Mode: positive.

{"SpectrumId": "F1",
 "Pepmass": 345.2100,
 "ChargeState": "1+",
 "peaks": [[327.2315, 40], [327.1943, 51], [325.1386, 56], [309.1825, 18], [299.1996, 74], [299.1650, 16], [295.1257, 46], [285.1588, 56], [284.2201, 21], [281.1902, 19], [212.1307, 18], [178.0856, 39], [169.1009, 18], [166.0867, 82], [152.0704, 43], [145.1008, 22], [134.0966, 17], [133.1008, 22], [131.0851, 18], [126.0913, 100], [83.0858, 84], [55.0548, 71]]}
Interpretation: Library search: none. No formula scored well. By mass alone: 169.1009 C13H13+, 145.1008 C11H13+, 134.0966 C9H12N+, 133.1008 C10H13+, 131.0851 C10H11+, 83.0858 C6H11+, 55.0548 C4H7+. It comes off at 3.9 min.

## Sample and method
Organism: Rattus norvegicus
MS platform: Q Exactive
Preparation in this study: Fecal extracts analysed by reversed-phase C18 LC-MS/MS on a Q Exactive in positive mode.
Material: feces
Setting: chronic disruption of rhythms
Treatment: control diet
Dataset: ONR Primary - Rat - fecal
